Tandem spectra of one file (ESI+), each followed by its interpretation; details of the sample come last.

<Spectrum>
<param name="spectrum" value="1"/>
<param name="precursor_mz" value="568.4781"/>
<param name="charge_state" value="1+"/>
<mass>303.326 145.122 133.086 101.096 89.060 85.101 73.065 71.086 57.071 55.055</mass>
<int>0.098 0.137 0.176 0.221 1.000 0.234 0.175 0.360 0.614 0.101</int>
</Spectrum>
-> [M+NH4]+ of C30H62O8; a weak lead is CCCCCCCCCCCCOCCOCCOCCOCCOCCOCCOCCOCCCC or something close to it. Eluted at 6.3 min.
Structure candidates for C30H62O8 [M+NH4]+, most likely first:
- CCCCCCCCCCCCOCCOCCOCCOCCOCCOCCOCCOCCCC: 0.59
- something else: 0.41

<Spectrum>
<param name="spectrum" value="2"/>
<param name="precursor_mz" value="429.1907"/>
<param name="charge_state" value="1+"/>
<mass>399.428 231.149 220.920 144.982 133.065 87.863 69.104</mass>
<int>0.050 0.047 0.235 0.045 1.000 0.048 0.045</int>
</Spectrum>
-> The ion is C24H29O7+. This scan alone may not settle the call. Eluted at 6.0 min.

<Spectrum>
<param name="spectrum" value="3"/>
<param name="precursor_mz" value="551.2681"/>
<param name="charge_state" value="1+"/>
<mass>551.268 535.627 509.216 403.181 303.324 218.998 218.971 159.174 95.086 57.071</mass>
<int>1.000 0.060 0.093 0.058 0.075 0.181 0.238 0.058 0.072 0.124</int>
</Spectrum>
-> Small ions: 159.174 C10H23O+, 95.086 C7H11+. Formula: undetermined. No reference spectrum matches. Eluted at 6.3 min.

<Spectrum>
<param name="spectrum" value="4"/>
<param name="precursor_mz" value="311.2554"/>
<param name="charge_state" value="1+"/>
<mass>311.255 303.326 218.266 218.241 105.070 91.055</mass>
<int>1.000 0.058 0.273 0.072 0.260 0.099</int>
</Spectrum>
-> The ion is C17H36NaO3+. This ion alone may not settle the call. Eluted at 5.9 min.

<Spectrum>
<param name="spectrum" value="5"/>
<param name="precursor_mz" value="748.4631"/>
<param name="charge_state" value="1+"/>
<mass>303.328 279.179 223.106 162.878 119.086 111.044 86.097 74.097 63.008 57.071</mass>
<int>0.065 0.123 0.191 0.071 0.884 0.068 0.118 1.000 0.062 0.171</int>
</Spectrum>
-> Small ions: 119.086 C9H11+, 86.097 C5H12N+, 74.097 C4H12N+. Formula: undetermined. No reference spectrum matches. Eluted at 6.5 min.

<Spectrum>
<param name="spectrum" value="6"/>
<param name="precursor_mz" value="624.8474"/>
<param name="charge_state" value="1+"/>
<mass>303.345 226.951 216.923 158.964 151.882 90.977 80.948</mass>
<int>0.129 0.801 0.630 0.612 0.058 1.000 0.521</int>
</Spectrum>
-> Reads as inorganic or metal-containing ion. Eluted at 8.2 min.

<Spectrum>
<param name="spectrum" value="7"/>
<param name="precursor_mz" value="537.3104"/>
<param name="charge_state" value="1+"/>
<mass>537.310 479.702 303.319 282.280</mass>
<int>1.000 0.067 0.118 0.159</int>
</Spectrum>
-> Tentative composition C31H47NaO4P+. This ion alone may not settle the call. Eluted at 6.4 min.

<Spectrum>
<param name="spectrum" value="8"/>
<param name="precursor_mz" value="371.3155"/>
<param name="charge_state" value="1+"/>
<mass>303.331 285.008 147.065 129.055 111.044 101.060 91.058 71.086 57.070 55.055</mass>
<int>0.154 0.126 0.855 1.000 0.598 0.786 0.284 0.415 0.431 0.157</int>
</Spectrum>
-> [M+H]+ of C22H42O4, probably Di(2-ethylhexyl) adipate, CCCCC(CC)COC(=O)CCCCC(=O)OCC(CC)CCCC. Eluted at 6.5 min.
Structure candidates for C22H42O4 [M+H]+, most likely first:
- Di(2-ethylhexyl) adipate, CCCCC(CC)COC(=O)CCCCC(=O)OCC(CC)CCCC: 0.87
- something else: 0.13

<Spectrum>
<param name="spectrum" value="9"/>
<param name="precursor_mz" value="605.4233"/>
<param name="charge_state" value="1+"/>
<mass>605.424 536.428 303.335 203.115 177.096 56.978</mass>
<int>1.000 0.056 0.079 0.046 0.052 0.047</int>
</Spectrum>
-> The ion is C30H62NaO10+. This ion alone may not settle the call. Eluted at 5.9 min.

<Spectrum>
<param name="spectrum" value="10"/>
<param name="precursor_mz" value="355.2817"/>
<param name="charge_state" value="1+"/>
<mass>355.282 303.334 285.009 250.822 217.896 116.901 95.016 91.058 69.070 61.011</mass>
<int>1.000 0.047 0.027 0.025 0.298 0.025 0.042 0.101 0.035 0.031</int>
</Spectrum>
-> The ion is C19H40NaO4+. This ion alone may not settle the call. Eluted at 5.9 min.

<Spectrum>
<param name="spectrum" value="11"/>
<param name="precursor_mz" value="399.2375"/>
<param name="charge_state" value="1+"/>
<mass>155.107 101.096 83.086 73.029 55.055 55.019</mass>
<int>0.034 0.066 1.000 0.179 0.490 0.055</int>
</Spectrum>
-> Likely formula C21H34O7 ([M+H]+, ion C21H35O7+). Eluted at 5.8 min.

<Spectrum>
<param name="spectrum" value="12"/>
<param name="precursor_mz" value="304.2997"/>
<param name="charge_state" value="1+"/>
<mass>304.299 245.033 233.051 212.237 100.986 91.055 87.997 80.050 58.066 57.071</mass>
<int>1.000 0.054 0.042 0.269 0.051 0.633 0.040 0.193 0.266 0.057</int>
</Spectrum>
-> [M]+ of C21H38N; a weak lead is Benzododecinium, CCCCCCCCCCCC[N+](C)(C)Cc1ccccc1 or something close to it. Eluted at 5.9 min.
Structure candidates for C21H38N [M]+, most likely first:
- Benzododecinium, CCCCCCCCCCCC[N+](C)(C)Cc1ccccc1: 0.68
- Cetylpyridinium, CCCCCCCCCCCCCCCC[n+]1ccccc1: 0.06
- something else: 0.26

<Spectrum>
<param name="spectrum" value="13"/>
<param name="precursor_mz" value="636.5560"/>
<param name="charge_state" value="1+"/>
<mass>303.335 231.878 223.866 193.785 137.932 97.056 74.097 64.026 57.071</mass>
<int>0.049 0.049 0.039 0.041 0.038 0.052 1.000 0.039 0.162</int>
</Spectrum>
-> Tentative composition C39H74NO5+. This scan alone may not settle the call. Eluted at 7.6 min.

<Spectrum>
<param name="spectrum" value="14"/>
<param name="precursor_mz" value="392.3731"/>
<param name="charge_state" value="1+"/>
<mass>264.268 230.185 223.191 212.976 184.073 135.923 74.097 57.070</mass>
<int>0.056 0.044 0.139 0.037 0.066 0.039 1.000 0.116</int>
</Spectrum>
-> Tentative composition C22H50NO4+. This scan alone may not settle the call. Eluted at 6.0 min.

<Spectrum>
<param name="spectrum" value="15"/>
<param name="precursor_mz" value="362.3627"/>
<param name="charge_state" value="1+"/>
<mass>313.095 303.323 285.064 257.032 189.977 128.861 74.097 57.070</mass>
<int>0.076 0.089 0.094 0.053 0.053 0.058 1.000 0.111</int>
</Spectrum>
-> Tentative composition C21H48NO3+. This scan alone may not settle the call. Eluted at 6.0 min.

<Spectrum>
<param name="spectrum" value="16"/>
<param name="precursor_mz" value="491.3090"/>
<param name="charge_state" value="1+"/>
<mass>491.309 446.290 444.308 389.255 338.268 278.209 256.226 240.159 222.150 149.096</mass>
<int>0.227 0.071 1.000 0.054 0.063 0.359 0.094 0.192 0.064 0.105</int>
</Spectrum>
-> Tentative composition C25H44N2NaO6+. Eluted at 5.9 min.

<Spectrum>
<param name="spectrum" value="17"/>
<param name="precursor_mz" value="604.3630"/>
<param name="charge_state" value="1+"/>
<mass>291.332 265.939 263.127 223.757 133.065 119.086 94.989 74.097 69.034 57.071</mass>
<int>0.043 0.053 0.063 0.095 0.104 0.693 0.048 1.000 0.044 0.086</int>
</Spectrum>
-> Small ions: 119.086 C9H11+, 74.097 C4H12N+. Formula: undetermined. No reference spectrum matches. Eluted at 6.2 min.

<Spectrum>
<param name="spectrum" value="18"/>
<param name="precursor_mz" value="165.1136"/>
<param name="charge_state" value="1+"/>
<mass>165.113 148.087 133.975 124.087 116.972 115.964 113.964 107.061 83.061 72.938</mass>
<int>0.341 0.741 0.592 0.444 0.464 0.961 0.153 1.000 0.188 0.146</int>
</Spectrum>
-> Precursor loses NH3 to 148.087. Tentative composition C8H13N4+. Eluted at 8.3 min.

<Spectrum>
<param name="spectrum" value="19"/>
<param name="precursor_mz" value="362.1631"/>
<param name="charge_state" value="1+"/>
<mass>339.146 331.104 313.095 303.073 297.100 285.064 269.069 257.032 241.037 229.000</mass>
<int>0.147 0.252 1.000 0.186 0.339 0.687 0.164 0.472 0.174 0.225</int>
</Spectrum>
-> Reads as metal adduct ion. Eluted at 6.2 min.

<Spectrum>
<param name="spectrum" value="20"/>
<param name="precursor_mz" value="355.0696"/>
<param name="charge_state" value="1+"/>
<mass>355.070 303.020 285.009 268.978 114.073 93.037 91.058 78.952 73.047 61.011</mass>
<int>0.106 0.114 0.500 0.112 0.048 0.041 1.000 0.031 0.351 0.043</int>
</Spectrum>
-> Reads as siloxane background ion. Eluted at 6.2 min.

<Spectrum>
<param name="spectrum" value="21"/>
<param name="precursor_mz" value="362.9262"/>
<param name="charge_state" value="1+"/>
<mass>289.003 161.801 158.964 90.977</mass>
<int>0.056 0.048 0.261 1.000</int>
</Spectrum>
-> Reads as inorganic or metal-containing ion. Eluted at 8.3 min.

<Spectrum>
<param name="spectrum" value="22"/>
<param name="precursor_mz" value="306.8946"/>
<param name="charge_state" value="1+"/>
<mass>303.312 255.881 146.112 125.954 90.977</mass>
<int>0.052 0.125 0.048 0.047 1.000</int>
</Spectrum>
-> Reads as inorganic or metal-containing ion. Eluted at 8.3 min.

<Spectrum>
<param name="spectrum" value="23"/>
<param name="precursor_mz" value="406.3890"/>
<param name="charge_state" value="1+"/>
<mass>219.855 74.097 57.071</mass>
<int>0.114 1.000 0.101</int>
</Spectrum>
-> Tentative composition C23H52NO4+. This scan alone may not settle the call. Eluted at 6.0 min.

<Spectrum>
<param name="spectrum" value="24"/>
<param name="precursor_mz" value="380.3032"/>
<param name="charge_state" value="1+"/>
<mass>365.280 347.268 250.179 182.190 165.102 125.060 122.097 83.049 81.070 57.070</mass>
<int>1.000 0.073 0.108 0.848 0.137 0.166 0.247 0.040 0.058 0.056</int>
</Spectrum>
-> Small ions: 165.102 C9H13N2O+, 125.060 C7H9O2+, 122.097 C8H12N+. Formula: undetermined. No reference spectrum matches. Eluted at 5.9 min.

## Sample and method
The study covers: Botrytis cinerea, Bacillus subtilis
Mass spectrometer: Q Exactive HF
Study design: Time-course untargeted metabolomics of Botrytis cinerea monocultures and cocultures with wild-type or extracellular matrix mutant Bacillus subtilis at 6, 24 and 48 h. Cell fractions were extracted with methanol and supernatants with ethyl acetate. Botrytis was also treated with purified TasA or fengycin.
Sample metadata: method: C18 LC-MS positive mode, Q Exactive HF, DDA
Data set: Botrytis-Bacillus - Interaction
Keywords: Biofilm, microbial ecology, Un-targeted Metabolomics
